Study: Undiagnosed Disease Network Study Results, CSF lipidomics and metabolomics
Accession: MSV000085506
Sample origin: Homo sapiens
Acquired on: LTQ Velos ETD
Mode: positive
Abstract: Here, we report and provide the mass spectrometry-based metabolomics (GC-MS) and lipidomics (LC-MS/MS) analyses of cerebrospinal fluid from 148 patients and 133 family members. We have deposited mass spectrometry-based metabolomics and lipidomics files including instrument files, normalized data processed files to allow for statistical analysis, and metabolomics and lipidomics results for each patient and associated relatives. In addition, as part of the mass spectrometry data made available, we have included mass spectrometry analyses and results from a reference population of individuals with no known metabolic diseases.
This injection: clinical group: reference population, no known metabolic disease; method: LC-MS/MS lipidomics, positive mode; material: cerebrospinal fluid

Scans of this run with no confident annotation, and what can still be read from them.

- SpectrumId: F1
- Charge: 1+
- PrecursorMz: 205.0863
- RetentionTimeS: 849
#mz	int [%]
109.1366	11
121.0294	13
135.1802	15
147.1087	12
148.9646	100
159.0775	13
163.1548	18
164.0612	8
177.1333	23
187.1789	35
Tentative composition C12H13O3+. A better scan would help confirm this. Some main peaks are unassigned, so the spectrum may be mixed.

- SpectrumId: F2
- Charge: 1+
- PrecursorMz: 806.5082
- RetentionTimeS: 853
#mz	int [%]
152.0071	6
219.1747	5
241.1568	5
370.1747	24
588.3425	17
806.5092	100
Tentatively CC(C)Cc1cc(Cn2c(=O)n(Cc3cc(CC(C)C)c(O)c(C(C)(C)C)c3)c(=O)n(Cc3cc(CC(C)C)c(O)c(C(C)(C)C)c3)c2=O)cc(C(C)(C)C)c1O or a related isomer (C48H69N3O6, [M+Na]+). Likely class: Benzene and substituted derivatives.
Ranked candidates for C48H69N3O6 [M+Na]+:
  Irganox 3114, CC(C)(C)c1cc(Cn2c(=O)n(Cc3cc(C(C)(C)C)c(O)c(C(C)(C)C)c3)c(=O)n(Cc3cc(C(C)(C)C)c(O)c(C(C)(C)C)c3)c2=O)cc(C(C)(C)C)c1O, p=30%
  CC(C)Cc1cc(Cn2c(=O)n(Cc3cc(CC(C)C)c(O)c(C(C)(C)C)c3)c(=O)n(Cc3cc(CC(C)C)c(O)c(C(C)(C)C)c3)c2=O)cc(C(C)(C)C)c1O, p=3%
  other, p=67%
Peaks:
  152.0071: C3H3N3NaO3+
  219.1747: C15H23O+
  241.1568: C15H22NaO+
  370.1747: C18H25N3NaO4+
  806.5092: C48H69N3NaO6+ precursor

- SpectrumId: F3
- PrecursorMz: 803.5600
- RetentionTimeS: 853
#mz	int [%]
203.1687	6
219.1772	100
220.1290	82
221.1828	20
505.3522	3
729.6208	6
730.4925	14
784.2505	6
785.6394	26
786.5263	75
Tentative composition C48H73N4O6+. The selected precursor is its M+2 isotope peak.

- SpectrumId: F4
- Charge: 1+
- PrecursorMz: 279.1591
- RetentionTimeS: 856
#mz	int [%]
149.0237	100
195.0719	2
C16H23O4+; most likely C16H22O4 as [M+H]+. No structure assigned. Likely class: Benzene and substituted derivatives. A better scan would help confirm this.
Ranked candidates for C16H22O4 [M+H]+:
  Diisobutyl phthalate, CC(C)COC(=O)c1ccccc1C(=O)OCC(C)C, p=30%
  Dibutyl phthalate, CCCCOC(=O)c1ccccc1C(=O)OCCCC, p=6%
  Octyl hydrogen phthalate, CCCCCCCCOC(=O)c1ccccc1C(=O)O, p=5%
  other, p=59%
Peaks:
  149.0237: C8H5O3+

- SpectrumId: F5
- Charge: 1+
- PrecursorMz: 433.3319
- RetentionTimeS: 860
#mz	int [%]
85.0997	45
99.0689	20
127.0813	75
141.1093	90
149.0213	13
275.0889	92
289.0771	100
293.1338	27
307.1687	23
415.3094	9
Tentative composition C27H45O4+. A better scan would help confirm this. Some main peaks are unassigned, so the spectrum may be mixed.

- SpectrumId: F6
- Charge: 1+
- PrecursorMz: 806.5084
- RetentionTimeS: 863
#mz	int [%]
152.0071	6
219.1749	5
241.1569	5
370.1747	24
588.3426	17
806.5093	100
Tentatively CC(C)Cc1cc(Cn2c(=O)n(Cc3cc(CC(C)C)c(O)c(C(C)(C)C)c3)c(=O)n(Cc3cc(CC(C)C)c(O)c(C(C)(C)C)c3)c2=O)cc(C(C)(C)C)c1O or a related isomer (C48H69N3O6, [M+Na]+). Likely class: Benzene and substituted derivatives.
Ranked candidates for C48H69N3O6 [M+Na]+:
  Irganox 3114, CC(C)(C)c1cc(Cn2c(=O)n(Cc3cc(C(C)(C)C)c(O)c(C(C)(C)C)c3)c(=O)n(Cc3cc(C(C)(C)C)c(O)c(C(C)(C)C)c3)c2=O)cc(C(C)(C)C)c1O, p=30%
  CC(C)Cc1cc(Cn2c(=O)n(Cc3cc(CC(C)C)c(O)c(C(C)(C)C)c3)c(=O)n(Cc3cc(CC(C)C)c(O)c(C(C)(C)C)c3)c2=O)cc(C(C)(C)C)c1O, p=3%
  other, p=67%
Peaks:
  152.0071: C3H3N3NaO3+
  219.1749: C15H23O+
  241.1569: C15H22NaO+
  370.1747: C18H25N3NaO4+
  806.5093: C48H69N3NaO6+ precursor

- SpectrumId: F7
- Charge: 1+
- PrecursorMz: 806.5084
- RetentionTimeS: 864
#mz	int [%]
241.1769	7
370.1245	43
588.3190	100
C48H69N3NaO6+; most likely C48H69N3O6 as [M+Na]+. No structure assigned. Likely class: Benzene and substituted derivatives. A better scan would help confirm this.
Ranked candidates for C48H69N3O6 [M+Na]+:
  Irganox 3114, CC(C)(C)c1cc(Cn2c(=O)n(Cc3cc(C(C)(C)C)c(O)c(C(C)(C)C)c3)c(=O)n(Cc3cc(C(C)(C)C)c(O)c(C(C)(C)C)c3)c2=O)cc(C(C)(C)C)c1O, p=30%
  other, p=70%
Peaks:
  241.1769: C12H26NaO3+
  370.1245: C27H16NO+
  588.3190: C36H43N3NaO3+

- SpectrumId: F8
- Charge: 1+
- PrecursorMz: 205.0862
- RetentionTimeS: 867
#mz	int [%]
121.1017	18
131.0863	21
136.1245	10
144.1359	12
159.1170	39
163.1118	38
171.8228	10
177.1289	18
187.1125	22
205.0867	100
Tentative composition C12H13O3+. A better scan would help confirm this.

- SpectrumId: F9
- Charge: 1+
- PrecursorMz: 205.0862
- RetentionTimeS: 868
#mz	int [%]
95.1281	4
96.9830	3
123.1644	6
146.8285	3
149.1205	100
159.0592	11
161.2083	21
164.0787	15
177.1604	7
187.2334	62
Tentative composition C12H13O3+. A better scan would help confirm this. Some main peaks are unassigned, so the spectrum may be mixed.

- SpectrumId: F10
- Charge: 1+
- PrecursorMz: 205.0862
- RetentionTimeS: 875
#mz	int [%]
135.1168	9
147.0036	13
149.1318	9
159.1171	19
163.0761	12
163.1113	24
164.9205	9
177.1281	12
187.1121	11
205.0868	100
Tentative composition C12H13O3+. A better scan would help confirm this.

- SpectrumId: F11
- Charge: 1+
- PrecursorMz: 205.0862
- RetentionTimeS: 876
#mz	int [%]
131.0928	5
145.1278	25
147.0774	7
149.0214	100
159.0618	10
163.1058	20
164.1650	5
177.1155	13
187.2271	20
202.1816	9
Tentative composition C12H13O3+. A better scan would help confirm this. Some main peaks are unassigned, so the spectrum may be mixed.

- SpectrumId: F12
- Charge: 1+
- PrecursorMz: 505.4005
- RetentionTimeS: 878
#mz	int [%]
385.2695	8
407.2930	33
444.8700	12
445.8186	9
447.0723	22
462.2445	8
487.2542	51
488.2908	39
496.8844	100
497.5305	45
Tentative composition C30H53N2O4+. A better scan would help confirm this. Some main peaks are unassigned, so the spectrum may be mixed.

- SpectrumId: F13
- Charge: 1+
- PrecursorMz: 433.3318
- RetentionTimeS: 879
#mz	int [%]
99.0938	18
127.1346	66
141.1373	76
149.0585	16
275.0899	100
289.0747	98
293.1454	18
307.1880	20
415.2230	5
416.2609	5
Tentative composition C27H45O4+. A better scan would help confirm this. Some main peaks are unassigned, so the spectrum may be mixed.

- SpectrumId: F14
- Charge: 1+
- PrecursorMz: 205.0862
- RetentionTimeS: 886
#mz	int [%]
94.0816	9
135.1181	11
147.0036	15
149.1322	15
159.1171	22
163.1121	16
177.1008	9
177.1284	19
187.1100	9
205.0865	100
Tentative composition C12H13O3+. A better scan would help confirm this.

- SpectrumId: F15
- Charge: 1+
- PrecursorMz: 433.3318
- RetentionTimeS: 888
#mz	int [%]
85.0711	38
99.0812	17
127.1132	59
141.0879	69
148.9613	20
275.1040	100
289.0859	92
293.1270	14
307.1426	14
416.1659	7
The ion is C27H45O4+. A better scan would help confirm this. Some main peaks are unassigned, so the spectrum may be mixed.
